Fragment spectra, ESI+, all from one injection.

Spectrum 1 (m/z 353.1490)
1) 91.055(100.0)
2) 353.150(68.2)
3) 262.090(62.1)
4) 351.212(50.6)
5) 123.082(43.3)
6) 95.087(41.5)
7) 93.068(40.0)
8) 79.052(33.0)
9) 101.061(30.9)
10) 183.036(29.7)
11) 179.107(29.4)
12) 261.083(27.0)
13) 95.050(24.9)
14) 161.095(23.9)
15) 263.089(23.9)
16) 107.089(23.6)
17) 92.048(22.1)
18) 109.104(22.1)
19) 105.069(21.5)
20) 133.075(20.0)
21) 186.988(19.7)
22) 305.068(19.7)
Small ions: 101.061 C5H9O2+, 95.087 C7H11+. Observed at 2.5 min.

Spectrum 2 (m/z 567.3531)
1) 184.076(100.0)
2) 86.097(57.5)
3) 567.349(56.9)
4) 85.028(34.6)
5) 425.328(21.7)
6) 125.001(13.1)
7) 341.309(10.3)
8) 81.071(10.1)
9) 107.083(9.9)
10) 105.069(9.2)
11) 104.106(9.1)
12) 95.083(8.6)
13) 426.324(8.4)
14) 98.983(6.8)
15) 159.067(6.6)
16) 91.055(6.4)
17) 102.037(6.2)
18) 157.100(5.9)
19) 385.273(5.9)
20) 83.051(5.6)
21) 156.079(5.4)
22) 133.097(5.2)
Small ions: 104.106 C5H14NO+, 86.097 C5H12N+, 83.051 C5H7O+, 81.071 C6H9+. Observed at 3.6 min.

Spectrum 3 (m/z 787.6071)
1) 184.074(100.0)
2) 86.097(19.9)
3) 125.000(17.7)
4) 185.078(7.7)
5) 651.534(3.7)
The ion is C44H85NO8P+. What was isolated is the M+1 isotope of that ion. (p = 0.91). Observed at 6.0 min.

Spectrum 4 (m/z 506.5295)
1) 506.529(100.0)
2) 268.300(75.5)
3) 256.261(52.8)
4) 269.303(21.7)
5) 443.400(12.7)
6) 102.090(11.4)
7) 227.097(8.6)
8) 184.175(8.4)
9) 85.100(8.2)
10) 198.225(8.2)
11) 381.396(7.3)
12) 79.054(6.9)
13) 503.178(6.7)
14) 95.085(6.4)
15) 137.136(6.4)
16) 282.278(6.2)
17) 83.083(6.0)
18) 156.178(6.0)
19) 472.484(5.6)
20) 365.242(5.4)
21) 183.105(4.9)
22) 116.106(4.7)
Ion C34H68NO+, likely [M+H]+ of C34H67NO; structure open. (p = 0.89). Observed at 7.5 min.
Chance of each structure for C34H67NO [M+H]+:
N-[(Z)-octadec-9-enyl]hexadecanamide, CCCCCCCCC=CCCCCCCCCNC(=O)CCCCCCCCCCCCCCC (45%)
other (55%)
Assigned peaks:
79.054 C6H7+
85.100 C6H13+
95.085 C7H11+
102.090 C5H12NO+
116.106 C6H14NO+
256.261 C16H34NO+
268.300 C18H38N+
282.278 C18H36NO+
472.484 C33H62N+ (CH6O lost)
506.529 precursor

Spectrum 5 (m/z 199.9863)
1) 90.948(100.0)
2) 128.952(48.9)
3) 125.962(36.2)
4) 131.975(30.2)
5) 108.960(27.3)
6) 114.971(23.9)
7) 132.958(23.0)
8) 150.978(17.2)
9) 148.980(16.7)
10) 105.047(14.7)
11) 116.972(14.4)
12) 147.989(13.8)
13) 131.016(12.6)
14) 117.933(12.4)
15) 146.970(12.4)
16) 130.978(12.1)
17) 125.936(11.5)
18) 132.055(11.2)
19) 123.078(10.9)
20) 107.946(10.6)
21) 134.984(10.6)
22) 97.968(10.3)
Likely inorganic or metal-containing ion. A better scan would help confirm this. (p = 0.78). Observed at 9.0 min.

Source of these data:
Mass spectrometer: maXis
Study design: Mice were infected with Trypanosoma cruzi strains and hearts were sampled during acute and chronic infection alongside uninfected age-matched controls. Hearts were divided into sections from base to apex and extracted with aqueous and organic solvents to map metabolite changes in Chagas disease.
Run type: pooled QC
Dataset: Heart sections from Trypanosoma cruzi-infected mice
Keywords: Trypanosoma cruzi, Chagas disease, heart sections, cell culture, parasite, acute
